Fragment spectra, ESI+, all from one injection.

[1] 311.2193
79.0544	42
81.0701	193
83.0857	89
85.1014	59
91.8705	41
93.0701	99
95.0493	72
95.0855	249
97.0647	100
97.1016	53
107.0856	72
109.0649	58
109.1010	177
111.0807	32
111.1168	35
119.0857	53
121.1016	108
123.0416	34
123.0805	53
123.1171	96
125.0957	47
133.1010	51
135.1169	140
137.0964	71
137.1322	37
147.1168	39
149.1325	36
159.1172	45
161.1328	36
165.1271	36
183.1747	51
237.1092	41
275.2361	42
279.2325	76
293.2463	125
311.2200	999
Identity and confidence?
Fragment formulas: 95.0855 C7H11+, 81.0701 C6H9+. C16H32NaO4+; most likely C16H32O4 as [M+Na]+. No structure assigned. Confidence 0.77. RT 651 s.

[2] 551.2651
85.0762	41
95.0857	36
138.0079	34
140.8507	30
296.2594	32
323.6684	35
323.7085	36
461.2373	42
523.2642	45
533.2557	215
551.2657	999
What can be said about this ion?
Best ion formula, uncertain: C33H35N4O4+. Confidence 0.52. RT 668 s.
Candidates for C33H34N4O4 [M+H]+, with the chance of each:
CCCCc1nc(C)n(-c2cccc(C(C)(C)O)c2)c(=O)c1Cc1ccc(-c2ccccc2-c2noc(=O)[nH]2)cc1, p=0.13
other, p=0.87

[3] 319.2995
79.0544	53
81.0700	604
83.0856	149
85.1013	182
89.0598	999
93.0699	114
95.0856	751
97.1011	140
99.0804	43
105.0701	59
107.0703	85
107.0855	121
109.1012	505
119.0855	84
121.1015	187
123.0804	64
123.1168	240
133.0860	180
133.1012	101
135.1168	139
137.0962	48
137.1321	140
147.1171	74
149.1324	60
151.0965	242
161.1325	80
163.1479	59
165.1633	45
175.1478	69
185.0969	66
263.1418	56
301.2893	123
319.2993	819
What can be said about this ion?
Main product ions: 95.0856 C7H11+, 81.0700 C6H9+. Best ion formula, uncertain: C22H39O+. Confidence 0.82. RT 658 s.

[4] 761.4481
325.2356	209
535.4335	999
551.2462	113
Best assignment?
Tentatively the lipid SQDG 28:0 (C37H70O12S, [M+Na]+). Confidence 0.65. RT 732 s.

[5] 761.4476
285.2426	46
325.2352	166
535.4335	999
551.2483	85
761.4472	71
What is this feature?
Peaks explained: 551.2483 C23H44NaO11S+, 535.4335 C31H60NaO5+, 325.2352 C17H34NaO4+, 285.2426 C17H33O3+. Tentatively the lipid SQDG 28:0 (C37H70O12S, [M+Na]+). Confidence 0.65. RT 784 s.

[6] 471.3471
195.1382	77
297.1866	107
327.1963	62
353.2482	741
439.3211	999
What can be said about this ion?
C30H47O4+; most likely C30H46O4 as [M+H]+. No structure assigned. Confidence 0.88. RT 710 s.

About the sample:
Source given for the study: environmental samples
Instrument: Q Exactive
Study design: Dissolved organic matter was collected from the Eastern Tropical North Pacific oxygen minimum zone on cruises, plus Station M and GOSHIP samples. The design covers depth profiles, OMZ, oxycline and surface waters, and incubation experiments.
Latitude and longitude as deposited: 18.50 N, 108.50 W
Setting: AMZ
Material: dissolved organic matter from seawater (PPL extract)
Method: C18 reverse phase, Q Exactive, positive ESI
Extract: solid phase extraction (PPL), methanol
Study: Lab ETNP 2017 and 2018
Accession: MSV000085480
